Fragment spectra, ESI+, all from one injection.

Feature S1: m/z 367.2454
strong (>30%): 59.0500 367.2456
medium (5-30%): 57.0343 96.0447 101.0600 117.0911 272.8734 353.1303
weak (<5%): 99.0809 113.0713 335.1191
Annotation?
By mass alone: 117.0911 C6H13O2+, 101.0600 C5H9O2+, 96.0447 C5H6NO+. It comes off at 663 s.

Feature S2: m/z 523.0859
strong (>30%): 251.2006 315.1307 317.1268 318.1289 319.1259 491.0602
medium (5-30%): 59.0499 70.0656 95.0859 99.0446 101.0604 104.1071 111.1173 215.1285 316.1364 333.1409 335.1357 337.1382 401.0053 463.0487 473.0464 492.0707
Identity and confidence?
Losses from the precursor: CH4O to 491.0602. By mass alone: 111.1173 C8H15+, 104.1071 C5H14NO+, 101.0604 C5H9O2+, 99.0446 C5H7O2+, 95.0859 C7H11+, 70.0656 C4H8N+, 59.0499 C3H7O+. It comes off at 672 s.

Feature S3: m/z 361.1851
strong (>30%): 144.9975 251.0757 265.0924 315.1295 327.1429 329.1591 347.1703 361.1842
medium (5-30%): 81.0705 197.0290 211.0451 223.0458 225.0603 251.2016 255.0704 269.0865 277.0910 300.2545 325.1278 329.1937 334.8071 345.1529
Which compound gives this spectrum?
Losses from the precursor: CH4O to 329.1591. By mass alone: 81.0705 C6H9+. It comes off at 674 s.

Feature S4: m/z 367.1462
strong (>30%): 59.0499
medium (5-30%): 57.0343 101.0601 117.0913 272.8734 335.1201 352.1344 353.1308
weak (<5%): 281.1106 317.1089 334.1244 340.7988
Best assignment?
Losses from the precursor: CH4O to 335.1201. By mass alone: 117.0913 C6H13O2+, 101.0601 C5H9O2+, 59.0499 C3H7O+, 57.0343 C3H5O+. Formula candidates: C12H23N4O9+ (77% of fragment height); C23H24ClO2+ (71% of fragment height). It comes off at 679 s.

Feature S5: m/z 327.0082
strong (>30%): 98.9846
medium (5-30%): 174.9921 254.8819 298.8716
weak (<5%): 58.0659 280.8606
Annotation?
Best ion formula, uncertain: C9H19Cl3O4P+. It comes off at 706 s.

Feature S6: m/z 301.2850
strong (>30%): 240.2321 [C15H30NO+ (C2H7NO lost)]
medium (5-30%): 60.0452 [C2H6NO+] 241.2355 282.2789 283.2825
weak (<5%): 81.0704 95.0860 109.1015 260.8746 264.2679 301.2846 [C17H37N2O2+ precursor]
Identity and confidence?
Likely lauramidopropyl dimethylamine oxide, CCCCCCCCCCCC(=O)NCCC[N+](C)(C)[O-] or a close isomer (C17H36N2O2, [M+H]+). Class: Fatty Acyls. It comes off at 708 s.
Structure candidates for C17H36N2O2 [M+H]+, most likely first: lauramidopropyl dimethylamine oxide, CCCCCCCCCCCC(=O)NCCC[N+](C)(C)[O-], p=0.72; something else, p=0.28

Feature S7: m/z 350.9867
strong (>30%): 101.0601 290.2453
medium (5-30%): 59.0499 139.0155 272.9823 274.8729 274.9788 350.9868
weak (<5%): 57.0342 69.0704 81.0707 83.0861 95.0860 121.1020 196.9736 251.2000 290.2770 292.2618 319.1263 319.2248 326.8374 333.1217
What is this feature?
By mass alone: 101.0601 C5H9O2+, 59.0499 C3H7O+. It comes off at 713 s.

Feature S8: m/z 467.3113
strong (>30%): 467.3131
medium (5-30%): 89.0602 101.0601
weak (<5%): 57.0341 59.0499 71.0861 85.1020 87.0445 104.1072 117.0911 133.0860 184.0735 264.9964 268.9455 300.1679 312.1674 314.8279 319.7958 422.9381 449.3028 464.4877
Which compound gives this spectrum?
By mass alone: 133.0860 C6H13O3+, 101.0601 C5H9O2+, 89.0602 C4H9O2+, 59.0499 C3H7O+. Often a marker: 89.0602 (polyethylene glycol unit); isomers are possible. It comes off at 721 s.

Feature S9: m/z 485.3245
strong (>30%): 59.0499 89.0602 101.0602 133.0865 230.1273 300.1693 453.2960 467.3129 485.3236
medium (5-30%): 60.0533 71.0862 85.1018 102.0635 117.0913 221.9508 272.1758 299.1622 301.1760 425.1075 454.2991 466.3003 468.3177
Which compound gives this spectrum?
Formula candidates: C23H50O8P+ (60% of fragment height). The first would be C23H49O8P as [M+H]+. Assuming C23H50O8P+: peaks explained: 467.3129 C23H48O7P+, 299.1622 C12H28O6P+, 133.0865 C6H13O3+, 117.0913 C6H13O2+, 101.0602 C5H9O2+, 89.0602 C4H9O2+, 85.1018 C6H13+, 71.0862 C5H11+, 59.0499 C3H7O+. It comes off at 735 s.

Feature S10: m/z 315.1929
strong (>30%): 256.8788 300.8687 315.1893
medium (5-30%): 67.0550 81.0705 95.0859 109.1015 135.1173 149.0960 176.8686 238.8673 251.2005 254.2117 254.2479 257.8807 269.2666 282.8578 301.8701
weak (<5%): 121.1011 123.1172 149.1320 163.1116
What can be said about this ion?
By mass alone: 135.1173 C10H15+, 123.1172 C9H15+, 121.1011 C9H13+, 109.1015 C8H13+, 95.0859 C7H11+, 81.0705 C6H9+, 67.0550 C5H7+. It comes off at 736 s.

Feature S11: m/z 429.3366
strong (>30%): 69.0705 [C5H9+] 91.0580 95.0860 [C7H11+] 98.9847 109.1015 [C8H13+] 121.1014 [C9H13+] 123.1169 [C9H15+] 289.2167 [C19H29O2+] 359.0288 393.3159 [C28H41O+ (2 H2O lost)]
medium (5-30%): 59.0498 [C3H7O+] 81.0704 [C6H9+] 133.1013 [C10H13+] 135.1170 [C10H15+] 139.0158 149.1326 [C11H17+] 167.0556 299.2372 [C21H31O+] 311.2368 [C22H31O+] 371.1406 375.3046 [C28H39+ (3 H2O lost)] 411.3261 [C28H43O2+ (H2O lost)]
What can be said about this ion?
Ion C28H45O3+, likely [M+H]+ of C28H44O3; structure open. It comes off at 779 s.
Structure candidates for C28H44O3 [M+H]+, most likely first: 1alpha,25-dihydroxyvitamin D2, C=C1C(=CC=C2CCCC3(C)C2CCC3C(C)C=CC(C)C(C)(C)O)CC(O)CC1O, p=0.06; C=C1CCC(O)CC1=CC=C1CCCC2(C)C1CCC2C(C)C=CC(C)(O)C(C)(C)O, p=0.04; C=C1C(=CC=C2CCCC3(C)C2CCC3C(C)C=CCCC(C)(C)O)CC(O)CC1O, p=0.03; something else, p=0.87

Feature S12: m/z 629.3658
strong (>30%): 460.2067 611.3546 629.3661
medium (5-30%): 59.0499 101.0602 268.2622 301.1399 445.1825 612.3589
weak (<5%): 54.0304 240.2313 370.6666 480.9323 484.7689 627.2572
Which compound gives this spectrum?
By mass alone: 101.0602 C5H9O2+, 59.0499 C3H7O+. Formula candidates: C31H53N2O11+ (64% of fragment height). It comes off at 788 s.

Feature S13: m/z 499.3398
strong (>30%): 467.3132 [C28H44NaO4+ (CH4O lost)] 499.3423 [C29H48NaO5+ precursor]
medium (5-30%): 59.0500 [C3H7O+] 101.0602 [C5H9O2+] 117.0912 [C6H13O2+] 274.9524 468.3177
weak (<5%): 115.0754 300.1687 334.8085 336.8047 362.7800
Identity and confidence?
Ion C29H48NaO5+, likely [M+Na]+ of C29H48O5; structure open. It comes off at 819 s.

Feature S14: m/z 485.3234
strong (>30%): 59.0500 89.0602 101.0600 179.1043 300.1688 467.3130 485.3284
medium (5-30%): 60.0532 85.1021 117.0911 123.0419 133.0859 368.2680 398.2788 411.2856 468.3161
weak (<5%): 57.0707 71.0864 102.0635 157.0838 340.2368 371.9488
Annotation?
By mass alone: 133.0859 C6H13O3+, 117.0911 C6H13O2+, 101.0600 C5H9O2+, 89.0602 C4H9O2+. Often a marker: 133.0859 (polyethylene glycol unit), 89.0602 (polyethylene glycol unit); isomers are possible. It comes off at 820 s.

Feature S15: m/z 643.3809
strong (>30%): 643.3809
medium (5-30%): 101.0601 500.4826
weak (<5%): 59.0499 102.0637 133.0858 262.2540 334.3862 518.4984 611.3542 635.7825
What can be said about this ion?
Best ion formula, uncertain: C35H56NaO9+. It comes off at 823 s.

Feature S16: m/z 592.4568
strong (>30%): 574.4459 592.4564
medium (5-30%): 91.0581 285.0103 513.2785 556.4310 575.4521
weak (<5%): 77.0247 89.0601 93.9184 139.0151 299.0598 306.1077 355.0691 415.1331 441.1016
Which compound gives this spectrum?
Best ion formula, uncertain: C35H62NO6+. It comes off at 823 s.

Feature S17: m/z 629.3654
strong (>30%): 629.3652 [C34H54NaO9+ precursor]
medium (5-30%): 59.0498 [C3H7O+] 301.1424 [C16H22NaO4+] 611.3596 [C34H52NaO8+ (H2O lost)]
weak (<5%): 55.9226 70.0083 97.9291 99.0448 [C5H7O2+] 101.0600 [C5H9O2+] 132.1438 240.2322 268.2634 302.1420 350.9860 560.0821
Annotation?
Best ion formula, uncertain: C34H54NaO9+. It comes off at 856 s.

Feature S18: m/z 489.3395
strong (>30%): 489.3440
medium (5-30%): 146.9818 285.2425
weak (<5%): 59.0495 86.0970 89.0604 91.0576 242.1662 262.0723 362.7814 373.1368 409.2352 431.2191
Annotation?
By mass alone: 89.0604 C4H9O2+, 86.0970 C5H12N+, 59.0495 C3H7O+. Often a marker: 89.0604 (polyethylene glycol unit), 86.0970 (leucine or isoleucine immonium); isomers are possible. It comes off at 864 s.

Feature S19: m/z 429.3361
strong (>30%): 69.0707 [C5H9+] 81.0704 [C6H9+] 91.0580 95.0859 [C7H11+] 98.9846 109.1016 [C8H13+] 121.1012 [C9H13+] 167.0555 287.2375 [C20H31O+] 359.0282 393.3160 [C28H41O+ (2 H2O lost)]
medium (5-30%): 59.0499 [C3H7O+] 107.0859 [C8H11+] 119.0858 [C9H11+] 123.1171 [C9H15+] 135.1172 [C10H15+] 159.1171 [C12H15+] 173.1326 [C13H17+] 273.1855 [C18H25O2+] 283.2061 [C20H27O+] 360.0294 371.1389
Annotation?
Ion C28H45O3+, likely [M+H]+ of C28H44O3; structure open. Class: Steroids and steroid derivatives. It comes off at 879 s.

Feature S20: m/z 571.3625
strong (>30%): 89.0601 283.2054 [C20H27O+] 391.3001 [C28H39O+] 409.3117 [C28H41O2+] 571.3639 [C34H51O7+ precursor]
medium (5-30%): 57.0709 [C4H9+] 59.0498 [C3H7O+] 85.0285 [C4H5O2+] 85.1019 [C6H13+] 101.0602 [C5H9O2+] 121.1012 [C9H13+] 133.0856 140.0683 149.1325 [C11H17+] 155.0501 [C11H7O+] 163.1484 [C12H19+] 241.1607 341.8450 373.2885 392.3009
Annotation?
Ion C34H51O7+, likely [M+H]+ of C34H50O7; structure open. It comes off at 879 s.

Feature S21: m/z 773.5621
strong (>30%): 59.0500 [C3H7O+]
medium (5-30%): 57.0343 [C3H5O+] 115.0756 [C6H11O2+] 117.0913 [C6H13O2+]
weak (<5%): 63.9312 112.8404 117.0990 213.0336 229.2514 310.3412 436.2692
Best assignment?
[M+H]+ of C39H80O14, probably CC(O)COC(C)COC(C)COC(C)COC(C)COC(C)COC(C)COC(C)COC(C)COC(C)COC(C)COC(C)COC(C)CO. Class: Organooxygen compounds. It comes off at 896 s.
Structure candidates for C39H80O14 [M+H]+, most likely first: CC(O)COC(C)COC(C)COC(C)COC(C)COC(C)COC(C)COC(C)COC(C)COC(C)COC(C)COC(C)COC(C)CO, p=0.76; something else, p=0.24

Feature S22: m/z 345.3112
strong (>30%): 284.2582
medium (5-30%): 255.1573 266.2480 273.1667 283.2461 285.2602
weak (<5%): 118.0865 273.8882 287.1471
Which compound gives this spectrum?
Formula candidates: C19H41N2O3+ (46% of fragment height). It comes off at 926 s.

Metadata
Sample origin: Bathymodiolus azoricus
Instrument: Q Exactive
Preparation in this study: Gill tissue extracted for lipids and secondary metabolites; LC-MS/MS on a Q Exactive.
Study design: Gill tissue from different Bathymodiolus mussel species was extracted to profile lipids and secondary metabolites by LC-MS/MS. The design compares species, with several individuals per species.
Material: gill tissue
Study: Bathymodiolus comp
